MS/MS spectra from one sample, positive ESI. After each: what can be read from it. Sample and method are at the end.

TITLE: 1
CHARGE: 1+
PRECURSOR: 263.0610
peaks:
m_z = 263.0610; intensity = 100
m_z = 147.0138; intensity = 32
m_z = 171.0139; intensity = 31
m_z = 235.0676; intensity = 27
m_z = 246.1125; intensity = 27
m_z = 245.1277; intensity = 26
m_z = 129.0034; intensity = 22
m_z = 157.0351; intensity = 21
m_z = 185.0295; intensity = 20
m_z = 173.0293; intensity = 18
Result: Formula: undetermined. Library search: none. tR 0.9 min.

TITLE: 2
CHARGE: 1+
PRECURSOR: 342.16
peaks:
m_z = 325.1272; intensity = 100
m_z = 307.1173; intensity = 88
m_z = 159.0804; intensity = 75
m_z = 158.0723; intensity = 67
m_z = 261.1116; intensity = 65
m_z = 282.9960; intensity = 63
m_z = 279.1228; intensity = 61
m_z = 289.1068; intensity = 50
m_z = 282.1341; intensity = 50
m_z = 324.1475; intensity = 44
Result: Formula: undetermined. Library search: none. tR 4.0 min.

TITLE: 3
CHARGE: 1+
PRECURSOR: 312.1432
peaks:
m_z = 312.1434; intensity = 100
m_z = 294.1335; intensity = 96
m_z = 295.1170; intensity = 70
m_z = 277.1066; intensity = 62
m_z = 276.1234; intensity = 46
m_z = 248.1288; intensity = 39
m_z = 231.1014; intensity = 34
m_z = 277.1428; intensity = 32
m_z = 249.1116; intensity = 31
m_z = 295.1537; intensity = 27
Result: Formula: undetermined. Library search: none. tR 4.5 min.

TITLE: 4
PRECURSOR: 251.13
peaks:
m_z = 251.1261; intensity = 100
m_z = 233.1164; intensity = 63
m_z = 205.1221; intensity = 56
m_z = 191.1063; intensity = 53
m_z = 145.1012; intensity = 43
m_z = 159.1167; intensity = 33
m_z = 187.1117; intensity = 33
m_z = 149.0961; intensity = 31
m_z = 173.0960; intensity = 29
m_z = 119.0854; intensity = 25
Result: Low-mass fragments fit 159.1167 C12H15+, 119.0854 C9H11+. Formula: undetermined. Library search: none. tR 5.8 min.

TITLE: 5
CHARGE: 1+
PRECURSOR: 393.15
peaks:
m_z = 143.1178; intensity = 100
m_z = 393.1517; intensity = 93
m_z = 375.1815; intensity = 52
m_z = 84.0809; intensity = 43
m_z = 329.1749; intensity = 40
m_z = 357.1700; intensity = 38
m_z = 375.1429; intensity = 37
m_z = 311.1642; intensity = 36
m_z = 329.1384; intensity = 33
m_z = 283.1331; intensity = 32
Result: Reads as calcium adduct ion (CaC15H31NO6S+). tR 6.0 min.

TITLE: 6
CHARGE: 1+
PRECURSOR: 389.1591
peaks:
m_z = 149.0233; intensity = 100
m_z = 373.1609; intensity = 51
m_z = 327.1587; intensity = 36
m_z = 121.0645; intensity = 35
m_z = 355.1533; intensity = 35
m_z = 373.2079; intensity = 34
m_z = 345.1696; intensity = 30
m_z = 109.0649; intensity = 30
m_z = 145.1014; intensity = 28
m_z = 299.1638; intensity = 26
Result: Low-mass fragments fit 121.0645 C8H9O+, 109.0649 C7H9O+. Formula: undetermined. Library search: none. tR 6.5 min.

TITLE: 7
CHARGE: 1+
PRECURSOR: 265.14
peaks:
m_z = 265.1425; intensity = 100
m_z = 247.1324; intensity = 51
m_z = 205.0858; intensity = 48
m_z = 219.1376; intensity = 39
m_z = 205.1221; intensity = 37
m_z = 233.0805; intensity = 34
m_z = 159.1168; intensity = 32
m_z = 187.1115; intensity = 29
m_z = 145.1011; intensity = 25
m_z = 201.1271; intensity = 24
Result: Formula: undetermined. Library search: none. tR 7.1 min.

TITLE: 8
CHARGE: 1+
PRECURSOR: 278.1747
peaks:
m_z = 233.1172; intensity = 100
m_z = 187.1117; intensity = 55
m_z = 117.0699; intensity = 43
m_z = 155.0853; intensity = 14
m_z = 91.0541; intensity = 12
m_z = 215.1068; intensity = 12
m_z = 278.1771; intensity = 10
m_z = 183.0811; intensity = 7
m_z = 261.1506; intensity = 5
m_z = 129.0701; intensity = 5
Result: Low-mass fragments fit 117.0699 C9H9+, 91.0541 C7H7+. Formula: undetermined. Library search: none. tR 8.6 min.

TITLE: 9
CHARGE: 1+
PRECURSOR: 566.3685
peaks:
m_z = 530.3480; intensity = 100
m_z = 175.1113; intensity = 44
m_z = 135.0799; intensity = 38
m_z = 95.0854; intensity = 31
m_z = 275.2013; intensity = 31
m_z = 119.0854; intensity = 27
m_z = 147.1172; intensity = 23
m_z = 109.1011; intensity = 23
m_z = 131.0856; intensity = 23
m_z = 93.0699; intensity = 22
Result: Low-mass fragments fit 135.0799 C9H11O+, 131.0856 C10H11+, 119.0854 C9H11+, 109.1011 C8H13+, 95.0854 C7H11+, 93.0699 C7H9+. Formula: undetermined. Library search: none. tR 9.6 min.

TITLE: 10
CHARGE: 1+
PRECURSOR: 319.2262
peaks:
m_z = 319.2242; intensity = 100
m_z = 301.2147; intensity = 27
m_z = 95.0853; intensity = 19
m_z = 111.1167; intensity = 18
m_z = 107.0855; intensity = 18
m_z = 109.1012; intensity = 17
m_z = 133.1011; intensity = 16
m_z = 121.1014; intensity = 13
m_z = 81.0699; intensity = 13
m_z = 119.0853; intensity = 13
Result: Low-mass fragments fit 121.1014 C9H13+, 119.0853 C9H11+, 111.1167 C8H15+, 109.1012 C8H13+, 107.0855 C8H11+, 95.0853 C7H11+, 81.0699 C6H9+. Formula: undetermined. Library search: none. tR 10.5 min.

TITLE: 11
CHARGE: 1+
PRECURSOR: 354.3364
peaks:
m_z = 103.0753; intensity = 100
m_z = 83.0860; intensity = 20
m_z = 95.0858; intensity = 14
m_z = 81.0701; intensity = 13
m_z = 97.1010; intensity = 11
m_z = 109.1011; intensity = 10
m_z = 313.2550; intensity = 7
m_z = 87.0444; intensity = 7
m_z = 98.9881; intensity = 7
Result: Low-mass fragments fit 109.1011 C8H13+, 103.0753 C5H11O2+, 97.1010 C7H13+, 95.0858 C7H11+, 87.0444 C4H7O2+, 81.0701 C6H9+. Formula: undetermined. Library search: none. tR 11.2 min.
